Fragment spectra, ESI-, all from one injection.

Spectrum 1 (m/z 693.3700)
59.0125 16
61.9871 7
71.0126 13
85.0280 3
87.0074 2
89.0232 10
101.0233 9
113.0233 5
119.0338 3
125.0235 2
143.0338 2
145.0288 4
161.0448 2
179.0555 2
195.1384 13 C12H19O2-
209.1180 2
235.0822 2
277.2176 11 C18H29O2-
295.2278 100 C18H31O3-
296.2310 8
397.1350 19 C15H25O12-
415.1457 20 C15H27O13-
Annotation: Ion C33H57O15-, likely [M-H]- of C33H58O15; structure open. Confidence 0.80. CE 27.5.

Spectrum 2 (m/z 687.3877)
59.0124 2
78.9578 31
96.9682 2
152.9949 46
167.1064 3
171.0055 3
179.1426 4
195.1392 9 C12H19O2-
205.1231 10 C13H17O2-
223.1334 62 C13H19O3-
224.1368 5
227.0322 5 C6H12O7P-
253.2169 24 C16H29O2-
254.2190 3
255.2338 2
359.1246 5
433.1606 4
451.1738 100 C19H32O10P-
452.1768 8
483.2722 2
571.2834 2
687.3867 30 C35H60O11P- (precursor)
Annotation: Ion C35H60O11P-, likely [M-H]- of C35H61O11P; structure open. Class: Glycerophospholipids. Confidence 0.93. CE 27.5.

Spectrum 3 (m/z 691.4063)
59.0125 2
61.9870 3
71.0126 1
293.2122 2
397.1341 1
487.3429 100 C30H47O5-
488.3462 16
Annotation: Tentatively CC(=O)OCC1OC(OC(=O)C23CCC(C)C(C)(O)C2C2=CCC4C5(C)CC(O)C(O)C(C)(C)C5CCC4(C)C2(C)CC3)C(O)C(O)C1O or a related isomer (C38H60O11, [M-H]-). Class: Prenol lipids. Confidence 0.50. CE 27.5.
Ranked candidates for C38H60O11 [M-H]-: CC(=O)OCC1OC(OC(=O)C23CCC(C)C(C)(O)C2C2=CCC4C5(C)CC(O)C(O)C(C)(C)C5CCC4(C)C2(C)CC3)C(O)C(O)C1O 0.29; none of these 0.71

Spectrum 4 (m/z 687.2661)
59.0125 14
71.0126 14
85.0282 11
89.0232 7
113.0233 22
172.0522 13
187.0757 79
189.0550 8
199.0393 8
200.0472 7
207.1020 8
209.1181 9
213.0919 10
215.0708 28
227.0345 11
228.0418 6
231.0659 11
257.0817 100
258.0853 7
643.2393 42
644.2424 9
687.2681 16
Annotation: Formula candidates: C36H39N4O10- (96% of fragment height). CE 27.5.

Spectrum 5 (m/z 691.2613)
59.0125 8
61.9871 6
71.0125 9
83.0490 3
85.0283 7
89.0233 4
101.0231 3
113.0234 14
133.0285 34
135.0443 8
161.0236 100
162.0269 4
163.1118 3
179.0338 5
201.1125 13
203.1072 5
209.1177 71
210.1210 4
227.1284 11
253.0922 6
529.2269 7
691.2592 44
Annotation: Formula candidates: C35H39N4O11- (91% of fragment height). CE 27.5.

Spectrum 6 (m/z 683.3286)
59.0125 9
61.9870 14
69.0332 5
71.0126 9
85.0282 4
89.0231 6
101.0232 6
161.0963 4
179.1070 9 C11H15O2-
195.1386 6 C12H19O2-
197.1176 75 C11H17O3-
198.1209 5
207.1021 7 C12H15O3-
209.1173 5
221.1177 5 C13H17O3-
223.1334 17 C13H19O3-
237.1487 4
239.1287 4 C13H19O4-
241.1073 4
477.1971 4 C21H33O12-
503.3378 23 C30H47O6-
683.3279 100 C34H51O14- (precursor)
Annotation: Best ion formula, uncertain: C34H51O14-. Confidence 0.56. CE 27.5.

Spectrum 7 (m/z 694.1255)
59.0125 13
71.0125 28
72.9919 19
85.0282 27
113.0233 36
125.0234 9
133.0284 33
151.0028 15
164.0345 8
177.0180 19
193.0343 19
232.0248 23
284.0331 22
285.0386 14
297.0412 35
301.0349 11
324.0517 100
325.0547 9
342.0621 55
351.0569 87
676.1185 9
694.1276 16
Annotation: Formula candidates: C21H34N3O19P2- (96% of fragment height). The first would be C21H35N3O19P2 as [M-H]-. If C21H34N3O19P2-: main product ions: 676.1185 C21H32N3O18P2-, 285.0386 C8H14O9P-, 284.0331 C11H11NO6P-, 232.0248 C11H6NO5-, 164.0345 C8H6NO3-. CE 27.5.

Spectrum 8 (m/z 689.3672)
59.0126 4
78.9578 32
81.0338 2
83.0495 2
96.9691 3
97.0283 4
109.0648 28
135.0814 2
152.9949 47
163.1120 13 C11H15O-
171.0057 5 C3H8O6P-
181.1225 6 C11H17O2-
207.1020 40 C12H15O3-
208.1063 2
225.1129 27 C12H17O4-
227.0317 4
253.2170 21 C16H29O2-
361.1054 9 C15H22O8P-
435.1422 6 C18H28O10P-
453.1531 100 C18H30O11P-
454.1563 8
689.3663 44 C34H58O12P- (precursor)
Annotation: Best ion formula, uncertain: C34H58O12P-. CE 27.5.

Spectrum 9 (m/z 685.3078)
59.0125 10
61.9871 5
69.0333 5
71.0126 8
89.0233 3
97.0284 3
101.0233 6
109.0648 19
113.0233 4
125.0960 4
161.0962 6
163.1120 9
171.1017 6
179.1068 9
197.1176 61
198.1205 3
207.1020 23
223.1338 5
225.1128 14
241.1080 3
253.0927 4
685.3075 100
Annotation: Formula candidates: C34H45N4O11- (96% of fragment height). CE 27.5.

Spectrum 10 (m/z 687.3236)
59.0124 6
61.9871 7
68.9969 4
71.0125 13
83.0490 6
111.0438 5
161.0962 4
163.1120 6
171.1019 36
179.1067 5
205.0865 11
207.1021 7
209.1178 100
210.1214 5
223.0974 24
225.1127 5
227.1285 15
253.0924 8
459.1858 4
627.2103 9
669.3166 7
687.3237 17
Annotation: Formula candidates: C34H47N4O11- (85% of fragment height). CE 27.5.

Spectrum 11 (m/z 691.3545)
59.0125 18
71.0126 13
73.0283 2
85.0282 3
87.0075 3
89.0232 11
97.0284 2
101.0232 10
113.0233 5
119.0339 4
125.0234 3
179.0554 3
195.1384 8 C12H19O2-
223.1335 5 C13H19O3-
235.0822 3
275.2015 4 C18H27O2-
293.2122 100 C18H29O3-
294.2155 11
397.1348 20 C15H25O12-
398.1377 2
415.1456 25 C15H27O13-
416.1497 2
Annotation: Best ion formula, uncertain: C33H55O15-. Confidence 0.80. CE 27.5.

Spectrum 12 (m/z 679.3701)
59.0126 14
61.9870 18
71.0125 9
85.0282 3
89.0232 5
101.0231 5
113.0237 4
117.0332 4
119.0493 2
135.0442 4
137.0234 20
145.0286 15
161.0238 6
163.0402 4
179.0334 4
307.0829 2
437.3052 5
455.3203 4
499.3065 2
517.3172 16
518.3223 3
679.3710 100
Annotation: Precursor loses C6H10O5 to 517.3172, C6H12O6 to 499.3065. CE 27.5.

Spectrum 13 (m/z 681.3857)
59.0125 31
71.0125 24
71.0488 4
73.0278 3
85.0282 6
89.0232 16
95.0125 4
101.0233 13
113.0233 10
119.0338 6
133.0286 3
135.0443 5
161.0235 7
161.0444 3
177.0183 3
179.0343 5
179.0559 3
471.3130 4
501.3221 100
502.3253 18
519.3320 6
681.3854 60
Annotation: Ion C36H57O12-, likely [M-H]- of C36H58O12; structure open. CE 27.5.

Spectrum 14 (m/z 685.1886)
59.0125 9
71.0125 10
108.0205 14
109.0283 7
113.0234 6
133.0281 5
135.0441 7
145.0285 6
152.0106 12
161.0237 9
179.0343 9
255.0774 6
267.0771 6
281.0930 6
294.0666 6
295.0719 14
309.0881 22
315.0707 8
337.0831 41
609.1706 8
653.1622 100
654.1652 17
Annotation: Precursor loses CH4O to 653.1622. Fragments with one fitting formula: 108.0205 C4H2N3O-. CE 27.5.

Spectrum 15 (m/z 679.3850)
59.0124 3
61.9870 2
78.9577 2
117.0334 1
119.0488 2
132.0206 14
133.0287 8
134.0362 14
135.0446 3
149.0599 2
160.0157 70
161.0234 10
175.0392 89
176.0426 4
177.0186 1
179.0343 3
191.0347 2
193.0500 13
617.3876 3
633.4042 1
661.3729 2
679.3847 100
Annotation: Formula candidates: C41H51N4O5- (86% of fragment height). CE 27.5.

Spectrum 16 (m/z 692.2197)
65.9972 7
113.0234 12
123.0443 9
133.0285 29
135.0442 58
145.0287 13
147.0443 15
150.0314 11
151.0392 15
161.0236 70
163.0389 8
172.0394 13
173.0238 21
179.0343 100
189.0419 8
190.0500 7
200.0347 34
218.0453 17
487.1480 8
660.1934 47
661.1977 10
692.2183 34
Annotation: Precursor loses CH4O to 660.1934. Fragments with one fitting formula: 150.0314 C6H4N3O2-. CE 27.5.

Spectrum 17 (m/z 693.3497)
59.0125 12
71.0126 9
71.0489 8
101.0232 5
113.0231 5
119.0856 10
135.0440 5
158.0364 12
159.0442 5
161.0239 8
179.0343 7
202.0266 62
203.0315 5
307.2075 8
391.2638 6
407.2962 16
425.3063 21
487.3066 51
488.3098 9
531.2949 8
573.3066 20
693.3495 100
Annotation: Formula candidates: C37H49N4O9- (91% of fragment height). CE 27.5.

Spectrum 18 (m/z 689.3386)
59.0125 7
61.9870 8
71.0125 40
78.9578 36
83.0489 6
109.0646 5
152.9949 20
163.1119 10
171.1018 29
201.1126 16 C10H17O4-
207.1023 15 C12H15O3-
209.1177 100 C12H17O3-
210.1213 5
225.1129 24 C12H17O4-
227.1283 12 C12H19O4-
253.0930 8 C9H17O8-
293.2118 5 C18H29O3-
363.1220 5
395.1476 4
429.2045 3
461.2024 4
657.3420 14
Annotation: Best ion formula, uncertain: C33H53O15-. Confidence 0.59. CE 27.5.

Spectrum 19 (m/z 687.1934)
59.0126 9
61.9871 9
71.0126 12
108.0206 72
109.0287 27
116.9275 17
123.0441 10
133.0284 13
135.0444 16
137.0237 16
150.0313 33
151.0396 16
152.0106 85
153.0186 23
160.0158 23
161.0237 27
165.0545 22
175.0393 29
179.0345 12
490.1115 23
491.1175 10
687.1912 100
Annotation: Fragments with one fitting formula: 150.0313 C6H4N3O2-, 108.0206 C4H2N3O-. CE 27.5.

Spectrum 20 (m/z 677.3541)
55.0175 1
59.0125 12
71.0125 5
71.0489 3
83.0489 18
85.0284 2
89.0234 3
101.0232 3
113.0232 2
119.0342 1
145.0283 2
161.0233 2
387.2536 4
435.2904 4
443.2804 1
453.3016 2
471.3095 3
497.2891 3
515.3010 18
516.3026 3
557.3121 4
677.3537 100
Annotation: Ion C36H53O12-, likely [M-H]- of C36H54O12; structure open. CE 27.5.

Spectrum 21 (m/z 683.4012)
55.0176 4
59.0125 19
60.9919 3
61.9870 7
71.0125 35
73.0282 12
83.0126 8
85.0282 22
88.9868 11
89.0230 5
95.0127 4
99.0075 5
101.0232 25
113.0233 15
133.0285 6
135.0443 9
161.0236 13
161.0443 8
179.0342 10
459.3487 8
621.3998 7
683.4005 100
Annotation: Formula candidates: C37H55N4O8- (91% of fragment height). CE 27.5.

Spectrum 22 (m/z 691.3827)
78.9577 49
80.0256 3
81.0332 2
83.0489 9
84.0202 3
96.9684 5
152.9949 62 C3H6O5P-
163.1119 8
165.1279 3
171.0058 6 C3H8O6P-
209.1178 93 C12H17O3-
210.1210 5
227.0323 4 C6H12O7P-
227.1283 11 C12H19O4-
245.0420 2
253.2170 25 C16H29O2-
254.2209 2
363.1213 8 C15H24O8P-
437.1580 8 C18H30O10P-
455.1685 100 C18H32O11P-
456.1703 12
691.3822 76 C34H60O12P- (precursor)
Annotation: Best ion formula, uncertain: C34H60O12P-. CE 27.5.

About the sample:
Species named by the depositors: Catalpa ovata
Acquired on: Q Exactive
Data set: Reference metabolome of Catalpa ovata, several tissues, redundant spectra removed
